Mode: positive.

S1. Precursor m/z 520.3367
[89.060, 215] <C4H9O2+>|[133.087, 370] <C6H13O3+>|[134.073, 136]|[141.104, 76]|[156.082, 1000] <C11H10N+>|[168.081, 70] <C12H10N+>|[174.092, 396] <C11H12NO+>|[175.096, 65]|[177.112, 131] <C8H17O4+>|[183.094, 77]|[185.108, 116]|[201.104, 179]|[278.153, 76] <C19H20NO+>|[279.155, 71]|[293.164, 170]|[295.148, 70]|[342.182, 246]|[360.194, 303]
ID: Tentative composition C22H50NO12+. This scan alone may not settle the call. (p = 0.72). Observed at 195 s.

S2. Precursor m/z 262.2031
[93.069, 113] <C7H9+>|[105.034, 127] <C7H5O+>|[107.087, 154] <C8H11+>|[109.102, 776] <C8H13+>|[123.081, 536] <C8H11O+>|[125.097, 147] <C8H13O+>|[127.113, 218] <C8H15O+>|[131.085, 105] <C10H11+>|[133.103, 385] <C10H13+>|[135.081, 185] <C9H11O+>|[141.090, 116] <C8H13O2+>|[149.133, 304] <C11H17+>|[151.112, 1000] <C10H15O+>|[167.144, 133] <C11H19O+ (C2H9NO3 lost)>|[169.125, 219]|[173.134, 294] <C13H17+ (H11NO4 lost)>|[191.145, 289] <C13H19O+ (H9NO3 lost)>|[209.155, 503] <C13H21O2+ (2 H2O + NH3 lost)>
ID: Likely formula C13H24O4 ([M+NH4]+, ion C13H28NO4+). (p = 0.85). Observed at 201 s.

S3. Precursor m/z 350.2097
[81.070, 81] <C6H9+>|[84.081, 89] <C5H10N+>|[99.045, 138] <C5H7O2+>|[102.092, 96] <C5H12NO+>|[115.038, 133] <C5H7O3+>|[120.082, 101] <C8H10N+>|[123.118, 385] <C9H15+>|[125.059, 99] <C7H9O2+>|[140.144, 98] <C9H18N+>|[143.095, 1000]|[145.051, 468] <C6H9O4+>|[159.067, 354] <C7H11O4+>|[202.108, 938] <C9H16NO4+>|[203.113, 110]|[216.124, 553] <C10H18NO4+>|[228.126, 105]|[245.154, 201] <C16H21O2+>|[250.155, 173] <C13H20N3O2+>
ID: Tentatively Ile-Ala-Phe, CCC(C)C(N)C(=O)NC(C)C(=O)NC(Cc1ccccc1)C(=O)O or a related isomer (C18H27N3O4, [M+H]+). Class: Polypeptides. This scan alone may not settle the call. (p = 0.66). Observed at 191 s.
Structure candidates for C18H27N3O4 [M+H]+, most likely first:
- Ile-Ala-Phe, CCC(C)C(N)C(=O)NC(C)C(=O)NC(Cc1ccccc1)C(=O)O, p=66%
- Leu-Ala-Phe, CC(C)CC(N)C(=O)NC(C)C(=O)NC(Cc1ccccc1)C(=O)O, p=5%
- not listed, p=29%

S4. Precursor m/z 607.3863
[116.071, 17]|[169.135, 104] <C9H17N2O+>|[197.130, 270] <C10H17N2O2+>|[198.132, 47]|[213.125, 380] <C10H17N2O3+>|[214.128, 57]|[249.114, 59]|[296.199, 344]|[297.203, 62]|[312.194, 18]|[337.109, 15]|[367.274, 51]|[393.254, 15]|[395.269, 105]|[396.270, 27]|[590.198, 13]|[605.225, 1000]|[607.384, 30] <precursor>
ID: Likely formula C30H50N6O7 ([M+H]+, ion C30H51N6O7+). Class: Polypeptides. (p = 0.97). Observed at 187 s.
Structure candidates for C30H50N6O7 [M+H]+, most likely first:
- CC(C)C(NC(=O)C1CCCN1)C(=O)NC(C(=O)NC(C(=O)N1CCCC1C(=O)N1CCCC1C(=O)O)C(C)C)C(C)C, p=27%
- CC(C)C(N)C(=O)N1CCCC1C(=O)NC(C(=O)NC(C(=O)N1CCCC1C(=O)N1CCCC1C(=O)O)C(C)C)C(C)C (in silico), p=7%
- not listed, p=66%

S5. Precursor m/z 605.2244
[167.071, 27] <C9H11O3+>|[169.135, 51]|[197.130, 193]|[213.125, 209] <C13H18NaO+>|[249.114, 190] <C14H17O4+>|[250.117, 61]|[251.120, 38]|[296.200, 211]|[297.199, 26]|[320.105, 22]|[357.183, 28]|[365.139, 23]|[367.274, 33]|[395.268, 63]|[495.156, 43] <C23H27O12+>|[521.186, 19]|[602.220, 17]|[605.225, 1000]
ID: Likely formula C28H38O13 ([M+Na]+, ion C28H38NaO13+). This scan alone may not settle the call. (p = 0.85). Observed at 189 s.

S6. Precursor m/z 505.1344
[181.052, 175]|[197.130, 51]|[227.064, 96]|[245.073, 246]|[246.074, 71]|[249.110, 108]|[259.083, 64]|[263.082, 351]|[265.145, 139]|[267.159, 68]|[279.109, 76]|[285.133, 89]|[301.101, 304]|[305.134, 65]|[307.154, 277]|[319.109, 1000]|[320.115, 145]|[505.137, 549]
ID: The ion is C22H26NaO12+. This scan alone may not settle the call. Observed at 199 s.

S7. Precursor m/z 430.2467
[81.070, 35]|[84.081, 28]|[99.044, 58] <C5H7O2+>|[102.091, 61] <C5H12NO+>|[115.039, 153] <C5H7O3+ (piece *C(=O)CCC(=O)OC)>|[123.117, 197] <C9H15+>|[124.121, 14]|[144.063, 13]|[159.067, 322] <C7H11O4+ (piece *CCOC(=O)CCC(=O)OC)>|[160.071, 28]|[176.094, 31]|[216.125, 1000] <C10H18NO4+>|[217.128, 132]|[242.141, 64] <C12H20NO4+>|[263.083, 13]|[301.102, 13]|[319.107, 22]|[430.247, 122] <precursor>
ID: Likely COC(=O)CCC(=O)OCCN1C(C)(C)CC(OC(=O)CCC(=O)OC)CC1(C)C (C21H35NO8, [M+H]+). Class: Carboxylic acids and derivatives. (p = 0.78). Observed at 206 s.
Structure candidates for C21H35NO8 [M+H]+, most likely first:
- COC(=O)CCC(=O)OCCN1C(C)(C)CC(OC(=O)CCC(=O)OC)CC1(C)C, p=78%
- not listed, p=22%

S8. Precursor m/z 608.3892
[87.044, 49] <C4H7O2+>|[89.060, 470] <C4H9O2+ (piece *CCOCCO)>|[133.087, 661] <C6H13O3+ (piece *CCOCCOCCO)>|[177.113, 325] <C8H17O4+ (piece *CCOCCOCCOCCO)>|[221.139, 77] <C10H21O5+ (piece *CCOCCOCCOCCOCCO)>|[251.178, 43] <C19H23+>|[267.159, 1000] <C15H23O4+>|[268.164, 125]|[293.165, 147]|[365.142, 126]|[365.196, 50]|[366.199, 45]|[367.179, 44]|[367.211, 95]|[369.225, 50]|[563.184, 49]|[591.360, 107] <C26H55O14+ (NH3 lost)>|[608.386, 81] <precursor>
ID: Likely HO-PEG13-OH, OCCOCCOCCOCCOCCOCCOCCOCCOCCOCCOCCOCCOCCO (C26H54O14, [M+NH4]+). Class: Organooxygen compounds. (p = 0.71). Observed at 204 s.
Structure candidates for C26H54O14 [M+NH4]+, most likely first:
- HO-PEG13-OH, OCCOCCOCCOCCOCCOCCOCCOCCOCCOCCOCCOCCOCCO, p=71%
- not listed, p=29%

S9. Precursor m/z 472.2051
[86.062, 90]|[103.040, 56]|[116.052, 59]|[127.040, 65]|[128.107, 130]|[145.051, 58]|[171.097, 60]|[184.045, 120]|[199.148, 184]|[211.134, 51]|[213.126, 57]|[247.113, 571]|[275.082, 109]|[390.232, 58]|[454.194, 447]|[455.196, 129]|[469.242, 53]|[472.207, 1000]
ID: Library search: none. Tentative formulas, best first: C22H34NO8S+ 0.25. Neutral losses: H2O to 454.194. Fragments with one fitting formula: 86.062 C4H8NO+. Observed at 195 s.

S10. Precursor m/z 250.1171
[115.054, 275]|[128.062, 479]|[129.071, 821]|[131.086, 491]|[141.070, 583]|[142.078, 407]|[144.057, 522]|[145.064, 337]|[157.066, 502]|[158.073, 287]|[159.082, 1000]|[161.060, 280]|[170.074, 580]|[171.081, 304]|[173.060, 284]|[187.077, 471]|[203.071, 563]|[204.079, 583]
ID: The ion is C14H17O4+. The selected precursor is its M+1 isotope peak. (p = 0.97). Observed at 188 s.

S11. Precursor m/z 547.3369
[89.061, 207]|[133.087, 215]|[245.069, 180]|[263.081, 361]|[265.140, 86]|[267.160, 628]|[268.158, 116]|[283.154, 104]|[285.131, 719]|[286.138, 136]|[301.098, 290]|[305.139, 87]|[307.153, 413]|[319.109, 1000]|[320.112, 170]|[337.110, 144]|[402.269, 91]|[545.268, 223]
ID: The ion is C24H51O13+. This scan alone may not settle the call. Much of the strong signal is not assigned to this ion. Observed at 200 s.

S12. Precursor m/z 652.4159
[87.045, 77] <C4H7O2+>|[89.060, 716] <C4H9O2+>|[131.070, 68] <C6H11O3+>|[133.087, 976] <C6H13O3+>|[134.089, 53]|[175.098, 73] <C8H15O4+>|[177.113, 488] <C8H17O4+>|[221.139, 86] <C10H21O5+>|[265.165, 63] <C12H25O6+>|[307.153, 130] <C17H23O5+>|[337.108, 1000]|[338.110, 222]|[351.180, 69] <C19H27O6+>|[353.201, 63]|[369.227, 95]|[635.389, 250] <C28H59O15+ (NH3 lost)>|[636.387, 67] <C27H58NO15+ (CH4 lost)>|[652.415, 161] <precursor>
ID: The ion is C28H62NO15+. Class: Organooxygen compounds. (p = 0.98). Observed at 208 s.

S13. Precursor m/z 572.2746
[161.060, 49] <C10H9O2+>|[163.077, 153] <C10H11O2+>|[167.072, 1000] <C9H11O3+>|[168.075, 104]|[181.086, 70] <C10H13O3+>|[193.087, 202] <C11H13O3+>|[213.125, 243]|[214.125, 37]|[233.120, 59] <C14H17O3+>|[237.113, 63] <C13H17O4+>|[307.153, 59] <C17H23O5+>|[323.132, 41] <C13H23O9+>|[337.109, 63]|[355.159, 123] <C14H27O10+>|[387.183, 102] <C15H31O11+>|[388.184, 36]|[405.195, 137]|[406.198, 40]
ID: Tentatively Ssioriside, COc1cc(CC(CO)C(COC2OCC(O)C(O)C2O)Cc2cc(OC)c(O)c(OC)c2)cc(OC)c1O or a related isomer (C27H38O12, [M+NH4]+). Class: Lignan glycosides. (p = 0.66). Observed at 208 s.
Structure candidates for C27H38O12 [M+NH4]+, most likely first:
- Ssioriside, COc1cc(CC(CO)C(COC2OCC(O)C(O)C2O)Cc2cc(OC)c(O)c(OC)c2)cc(OC)c1O, p=66%
- not listed, p=34%

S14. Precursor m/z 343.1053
[81.034, 23]|[105.034, 221] <C7H5O+>|[106.038, 21]|[115.039, 24]|[123.116, 43] <C9H15+>|[130.124, 310]|[140.048, 115]|[153.056, 64] <C8H9O3+>|[155.070, 48] <C8H11O3+>|[156.141, 32]|[163.076, 155] <C10H11O2+>|[164.078, 33]|[171.066, 54] <C8H11O4+>|[181.051, 1000] <C9H9O4+>|[182.055, 94]|[225.110, 34]|[323.183, 25]|[341.196, 63]
ID: Tentatively COc1cc(C(=O)OCC2OC(O)C(O)C(O)C2O)cc(OC)c1O or a related isomer (C15H20O10, [M+H-H2O]+). (p = 0.51). Observed at 198 s.
Structure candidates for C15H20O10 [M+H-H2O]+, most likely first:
- COc1cc(C(=O)OCC2OC(O)C(O)C(O)C2O)cc(OC)c1O, p=30%
- Benzoic acid + 1O, 2MeO, O-Hex, COc1cc(C(=O)OC2OC(CO)C(O)C(O)C2O)cc(OC)c1O, p=8%
- COc1cc(C(=O)OC2C(O)OC(CO)C(O)C2O)cc(OC)c1O, p=5%
- COc1cc(C(=O)OC2C(O)C(O)OC(CO)C2O)cc(OC)c1O (in silico), p=4%
- not listed, p=53%

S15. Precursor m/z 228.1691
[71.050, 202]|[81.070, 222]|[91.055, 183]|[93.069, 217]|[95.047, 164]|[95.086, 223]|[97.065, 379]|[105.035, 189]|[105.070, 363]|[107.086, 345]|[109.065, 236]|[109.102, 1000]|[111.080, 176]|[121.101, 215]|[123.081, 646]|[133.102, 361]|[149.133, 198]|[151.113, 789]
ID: Likely formula C13H22O3 ([M+H]+, ion C13H23O3+). The selected precursor is its M+1 isotope peak. (p = 0.74). Observed at 201 s.

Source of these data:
Organism: Homo sapiens
MS platform: maXis
Preparation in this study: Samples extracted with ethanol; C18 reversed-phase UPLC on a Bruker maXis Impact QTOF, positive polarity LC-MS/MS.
Method: C18 RP-UPLC maXis Impact positive mode
Material: feces
Clinical group: healthy late preterm infant
MassIVE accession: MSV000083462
